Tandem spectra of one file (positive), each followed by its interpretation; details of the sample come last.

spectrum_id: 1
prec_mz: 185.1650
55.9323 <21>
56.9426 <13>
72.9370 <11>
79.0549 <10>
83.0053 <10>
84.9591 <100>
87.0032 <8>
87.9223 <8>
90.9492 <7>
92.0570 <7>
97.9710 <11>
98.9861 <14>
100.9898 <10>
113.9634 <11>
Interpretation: No confident match or formula. Retention 108 s.

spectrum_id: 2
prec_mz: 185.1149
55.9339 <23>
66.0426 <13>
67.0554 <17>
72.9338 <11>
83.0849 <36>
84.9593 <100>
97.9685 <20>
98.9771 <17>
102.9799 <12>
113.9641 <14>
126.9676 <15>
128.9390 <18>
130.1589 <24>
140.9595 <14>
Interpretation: Small ions: 83.0849 C6H11+. Retention 257 s.

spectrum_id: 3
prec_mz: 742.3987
213.1600 <17> "C11H21N2O2+"
284.1244 <50>
369.2143 <27> "C17H29N4O5+"
383.1936 <76>
384.1964 <30>
397.2089 <39>
398.2114 <19>
468.2769 <36>
496.2772 <100>
497.2775 <35>
567.3506 <23>
595.3450 <32>
643.3296 <38> "C28H47N6O11+ (loss of C5H9NO)"
742.3959 <78> "C33H56N7O12+ precursor"
Interpretation: [M+H]+ of C33H55N7O12; a weak lead is CCC(C)C(NC(=O)C(CCC(=O)O)NC(=O)CNC(=O)C1CCCN1C(=O)C(N)C(C)C)C(=O)NC(C(=O)NC(CCC(=O)O)C(=O)O)C(C)C or something close to it. Estimated probability 0.59. Retention 231 s.
Structure candidates for C33H55N7O12 [M+H]+, most likely first: CCC(C)C(NC(=O)C(CCC(=O)O)NC(=O)CNC(=O)C1CCCN1C(=O)C(N)C(C)C)C(=O)NC(C(=O)NC(CCC(=O)O)C(=O)O)C(C)C: 0.59; CC(C)CC(NC(=O)C(CCC(=O)O)NC(=O)CNC(=O)C1CCCN1C(=O)C(N)C(C)C)C(=O)NC(C(=O)NC(CCC(=O)O)C(=O)O)C(C)C (in silico): 0.03; other: 0.38

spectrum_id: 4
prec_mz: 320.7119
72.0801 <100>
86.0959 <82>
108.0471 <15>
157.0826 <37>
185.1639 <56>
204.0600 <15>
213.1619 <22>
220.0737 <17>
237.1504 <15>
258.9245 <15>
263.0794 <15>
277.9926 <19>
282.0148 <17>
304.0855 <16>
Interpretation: Small ions: 86.0959 C5H12N+, 72.0801 C4H10N+. Retention 113 s.

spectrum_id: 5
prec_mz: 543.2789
70.0651 <63> "C4H8N+"
115.0871 <22> "C5H11N2O+"
147.0764 <14> "C5H11N2O3+"
157.0826 <10>
198.1227 <23> "C9H16N3O2+"
226.1182 <87> "C10H16N3O3+"
226.1527 <11> "C9H18N6O+•"
244.1301 <96>
258.1086 <20> "C10H16N3O5+"
259.0948 <21>
276.1172 <25>
356.1479 <29> "C20H22NO5+"
373.1714 <100> "C15H25N4O7+"
374.1736 <17>
Interpretation: Likely formula C23H38N6O9 ([M+H]+, ion C23H39N6O9+). This scan alone may not settle the call. Estimated probability 0.92. Retention 90 s.
Structure candidates for C23H38N6O9 [M+H]+, most likely first: CCC(C)C(NC(=O)CN)C(=O)N1CCCC1C(=O)NC(CCC(N)=O)C(=O)NC(CCC(=O)O)C(=O)O (in silico): 0.09; CC(C)CC(NC(=O)CN)C(=O)N1CCCC1C(=O)NC(CCC(N)=O)C(=O)NC(CCC(=O)O)C(=O)O (in silico): 0.06; other: 0.85

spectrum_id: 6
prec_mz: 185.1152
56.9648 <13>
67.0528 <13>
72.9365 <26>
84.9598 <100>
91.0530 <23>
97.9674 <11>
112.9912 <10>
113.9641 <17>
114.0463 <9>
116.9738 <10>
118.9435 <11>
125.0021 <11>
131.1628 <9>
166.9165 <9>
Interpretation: No annotation. Retention 238 s.

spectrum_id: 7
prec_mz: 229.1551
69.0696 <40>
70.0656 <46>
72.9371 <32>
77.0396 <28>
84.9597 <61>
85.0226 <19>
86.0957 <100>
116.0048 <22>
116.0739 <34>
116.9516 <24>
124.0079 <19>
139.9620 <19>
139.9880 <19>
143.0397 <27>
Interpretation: Best ion formula, uncertain: C11H21N2O3+. Some main peaks are unassigned, so the spectrum may be mixed. Retention 82 s.

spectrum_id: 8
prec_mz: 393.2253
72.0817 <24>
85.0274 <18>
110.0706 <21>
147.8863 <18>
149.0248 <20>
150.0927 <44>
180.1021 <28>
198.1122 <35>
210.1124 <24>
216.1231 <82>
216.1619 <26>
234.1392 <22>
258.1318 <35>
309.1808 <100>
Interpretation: Small ions: 110.0706 C5H8N3+, 72.0817 C4H10N+. Retention 107 s.

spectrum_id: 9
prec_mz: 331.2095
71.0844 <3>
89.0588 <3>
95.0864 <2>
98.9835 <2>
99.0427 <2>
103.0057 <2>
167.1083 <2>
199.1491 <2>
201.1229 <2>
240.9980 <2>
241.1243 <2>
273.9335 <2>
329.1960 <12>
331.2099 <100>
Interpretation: Small ions: 95.0864 C7H11+, 89.0588 C4H9O2+, 71.0844 C5H11+. Retention 292 s.

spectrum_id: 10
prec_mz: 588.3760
70.0651 <34> "C4H8N+"
86.0964 <68> "C5H12N+"
120.0811 <24> "C8H10N+"
177.1276 <24> "C12H17O+"
183.1492 <33> "C10H19N2O+"
199.1799 <17> "C11H23N2O+"
211.1439 <52> "C11H19N2O2+"
217.1340 <54> "C13H17N2O+"
231.1698 <20> "C11H23N2O3+"
245.1286 <100> "C14H17N2O2+"
246.1311 <18>
324.2285 <19> "C17H30N3O3+"
358.2132 <54> "C20H28N3O3+"
441.3076 <18> "C22H41N4O5+"
Interpretation: [M+H]+ of C31H49N5O6; a weak lead is CCC(C)C(NC(=O)C1CCCN1C(=O)C(N)Cc1ccccc1)C(=O)NC(CC(C)C)C(=O)NC(C(=O)O)C(C)C or something close to it. Estimated probability 0.52. Retention 307 s.
Structure candidates for C31H49N5O6 [M+H]+, most likely first: CCC(C)C(NC(=O)C(NC(=O)C1CCCN1C(=O)C(N)Cc1ccccc1)C(C)CC)C(=O)NC(C(=O)O)C(C)C: 0.30; CCC(C)C(NC(=O)C1CCCN1C(=O)C(N)Cc1ccccc1)C(=O)NC(CC(C)C)C(=O)NC(C(=O)O)C(C)C: 0.08; other: 0.62

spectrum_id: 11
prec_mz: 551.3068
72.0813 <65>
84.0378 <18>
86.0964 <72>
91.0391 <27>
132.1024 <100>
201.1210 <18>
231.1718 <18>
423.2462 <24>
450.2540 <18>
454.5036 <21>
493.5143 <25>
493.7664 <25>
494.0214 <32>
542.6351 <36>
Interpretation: Small ions: 132.1024 C6H14NO2+, 91.0391 C3H7O3+, 86.0964 C5H12N+, 72.0813 C4H10N+. Retention 117 s.

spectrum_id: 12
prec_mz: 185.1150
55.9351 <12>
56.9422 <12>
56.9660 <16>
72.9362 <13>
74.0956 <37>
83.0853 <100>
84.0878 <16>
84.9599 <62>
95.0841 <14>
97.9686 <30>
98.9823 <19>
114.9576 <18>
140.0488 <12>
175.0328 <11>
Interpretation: Small ions: 83.0853 C6H11+, 74.0956 C4H12N+. Retention 255 s.

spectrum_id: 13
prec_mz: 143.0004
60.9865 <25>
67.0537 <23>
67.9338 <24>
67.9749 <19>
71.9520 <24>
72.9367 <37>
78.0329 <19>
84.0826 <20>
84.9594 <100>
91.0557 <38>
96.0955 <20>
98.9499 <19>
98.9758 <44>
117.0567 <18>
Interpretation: No annotation. Retention 104 s.

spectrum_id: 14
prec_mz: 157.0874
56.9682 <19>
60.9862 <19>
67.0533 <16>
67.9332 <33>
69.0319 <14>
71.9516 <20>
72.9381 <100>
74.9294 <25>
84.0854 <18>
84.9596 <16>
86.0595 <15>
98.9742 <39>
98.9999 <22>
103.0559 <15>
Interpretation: Precursor loses 3 H2O to 103.0559. Retention 139 s.

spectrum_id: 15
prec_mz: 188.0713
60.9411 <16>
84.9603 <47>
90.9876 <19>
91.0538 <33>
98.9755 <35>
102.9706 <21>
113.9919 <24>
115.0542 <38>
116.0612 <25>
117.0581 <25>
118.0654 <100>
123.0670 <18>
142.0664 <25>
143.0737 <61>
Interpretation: The ion is C11H10NO2+. Some main peaks are unassigned, so the spectrum may be mixed. Retention 88 s.

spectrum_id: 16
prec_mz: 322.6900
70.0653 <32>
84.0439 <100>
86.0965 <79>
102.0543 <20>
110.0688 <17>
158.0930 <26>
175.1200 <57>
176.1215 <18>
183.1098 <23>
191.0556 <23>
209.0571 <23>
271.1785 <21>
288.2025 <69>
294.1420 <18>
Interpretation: Small ions: 102.0543 C4H8NO2+, 86.0965 C5H12N+, 84.0439 C4H6NO+, 70.0653 C4H8N+. Retention 127 s.

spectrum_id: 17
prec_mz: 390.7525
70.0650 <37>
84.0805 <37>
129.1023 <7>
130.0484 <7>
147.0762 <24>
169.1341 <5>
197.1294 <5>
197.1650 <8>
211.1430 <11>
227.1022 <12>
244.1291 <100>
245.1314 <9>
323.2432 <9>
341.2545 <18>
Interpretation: Small ions: 147.0762 C5H11N2O3+, 84.0805 C5H10N+, 70.0650 C4H8N+. Retention 225 s.

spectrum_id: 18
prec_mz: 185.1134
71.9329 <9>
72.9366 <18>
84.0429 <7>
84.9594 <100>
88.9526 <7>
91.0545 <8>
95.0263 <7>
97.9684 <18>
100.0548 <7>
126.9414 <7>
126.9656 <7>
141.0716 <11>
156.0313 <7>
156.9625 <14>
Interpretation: No annotation. Retention 85 s.

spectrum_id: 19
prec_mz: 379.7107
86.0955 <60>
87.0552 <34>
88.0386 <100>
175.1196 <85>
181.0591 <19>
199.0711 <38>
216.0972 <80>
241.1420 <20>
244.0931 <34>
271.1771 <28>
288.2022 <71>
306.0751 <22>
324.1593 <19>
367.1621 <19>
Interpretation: Small ions: 88.0386 C3H6NO2+, 87.0552 C3H7N2O+, 86.0955 C5H12N+. Retention 133 s.

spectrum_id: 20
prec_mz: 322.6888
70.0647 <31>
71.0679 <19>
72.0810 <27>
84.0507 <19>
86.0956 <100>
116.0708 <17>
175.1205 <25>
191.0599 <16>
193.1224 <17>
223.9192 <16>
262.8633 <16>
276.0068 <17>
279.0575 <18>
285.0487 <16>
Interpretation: Small ions: 116.0708 C5H10NO2+, 86.0956 C5H12N+, 72.0810 C4H10N+, 70.0647 C4H8N+. Retention 120 s.

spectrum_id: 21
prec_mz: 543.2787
70.0646 <84> "C4H8N+"
143.1160 <15>
171.1172 <13> "C13H15+"
198.1234 <21> "C9H16N3O2+"
226.1189 <100> "C10H16N3O3+"
227.1220 <9>
244.1306 <11>
258.1091 <12> "C10H16N3O5+"
259.0934 <16>
276.1202 <62>
277.1209 <9>
356.1440 <33> "C15H22N3O7+"
373.1723 <99> "C15H25N4O7+"
374.1744 <18>
Interpretation: Likely formula C23H38N6O9 ([M+H]+, ion C23H39N6O9+). Estimated probability 0.88. Retention 95 s.

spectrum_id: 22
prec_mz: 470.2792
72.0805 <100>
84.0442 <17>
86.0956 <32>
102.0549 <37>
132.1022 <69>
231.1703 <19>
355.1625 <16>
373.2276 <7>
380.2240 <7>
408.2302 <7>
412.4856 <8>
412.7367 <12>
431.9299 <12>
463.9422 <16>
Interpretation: Small ions: 132.1022 C6H14NO2+, 102.0549 C4H8NO2+, 86.0956 C5H12N+, 84.0442 C4H6NO+, 72.0805 C4H10N+. Retention 119 s.

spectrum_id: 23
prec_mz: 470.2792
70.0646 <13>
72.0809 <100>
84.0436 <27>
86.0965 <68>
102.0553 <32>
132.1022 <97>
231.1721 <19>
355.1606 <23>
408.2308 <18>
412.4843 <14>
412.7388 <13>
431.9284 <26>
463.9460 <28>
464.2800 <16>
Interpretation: Small ions: 132.1022 C6H14NO2+, 102.0553 C4H8NO2+, 86.0965 C5H12N+, 84.0436 C4H6NO+, 72.0809 C4H10N+, 70.0646 C4H8N+. Formula candidates: C30H36N3O2+ (57% of fragment height). Retention 117 s.

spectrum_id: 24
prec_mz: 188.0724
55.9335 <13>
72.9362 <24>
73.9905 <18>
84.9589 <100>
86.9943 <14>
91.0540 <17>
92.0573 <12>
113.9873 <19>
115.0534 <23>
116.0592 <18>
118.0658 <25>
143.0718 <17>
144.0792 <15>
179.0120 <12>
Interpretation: Small ions: 118.0658 C8H8N+. Retention 86 s.

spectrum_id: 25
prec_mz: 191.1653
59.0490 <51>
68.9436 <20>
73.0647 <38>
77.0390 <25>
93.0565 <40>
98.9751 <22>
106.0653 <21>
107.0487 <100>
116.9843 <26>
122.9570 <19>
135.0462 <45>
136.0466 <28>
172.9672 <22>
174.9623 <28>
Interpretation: Small ions: 59.0490 C3H7O+. Retention 351 s.

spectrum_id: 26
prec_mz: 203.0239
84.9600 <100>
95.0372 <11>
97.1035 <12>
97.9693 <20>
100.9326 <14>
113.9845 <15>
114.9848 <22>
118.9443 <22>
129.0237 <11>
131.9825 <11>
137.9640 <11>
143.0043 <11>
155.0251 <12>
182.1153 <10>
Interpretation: Precursor loses C2H2O3 to 129.0237. Retention 108 s.

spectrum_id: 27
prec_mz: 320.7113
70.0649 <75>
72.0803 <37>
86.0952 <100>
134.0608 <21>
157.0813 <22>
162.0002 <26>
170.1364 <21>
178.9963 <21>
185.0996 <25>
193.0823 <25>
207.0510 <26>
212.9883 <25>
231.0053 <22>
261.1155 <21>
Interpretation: Small ions: 72.0803 C4H10N+, 70.0649 C4H8N+. Retention 121 s.

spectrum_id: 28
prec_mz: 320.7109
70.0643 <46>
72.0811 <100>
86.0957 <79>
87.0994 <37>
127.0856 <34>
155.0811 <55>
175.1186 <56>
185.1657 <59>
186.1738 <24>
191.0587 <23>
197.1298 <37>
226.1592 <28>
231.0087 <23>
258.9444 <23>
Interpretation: Small ions: 86.0957 C5H12N+, 72.0811 C4H10N+, 70.0643 C4H8N+. Retention 114 s.

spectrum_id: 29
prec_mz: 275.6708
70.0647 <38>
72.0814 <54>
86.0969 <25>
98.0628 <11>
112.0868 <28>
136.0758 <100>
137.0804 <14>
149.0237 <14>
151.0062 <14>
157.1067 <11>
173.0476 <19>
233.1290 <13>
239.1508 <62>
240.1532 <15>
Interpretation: Small ions: 72.0814 C4H10N+, 70.0647 C4H8N+. Retention 167 s.

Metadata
Source: Pseudomonas psychrophila
Strain: JB418
Method: Bruker Impact II qTOF, 100% methanol
Medium: 10% cheese curd agar
Extract: acetonitrile
Project: 20200311 Pseudomonas psychrophila sp JB418 MS2
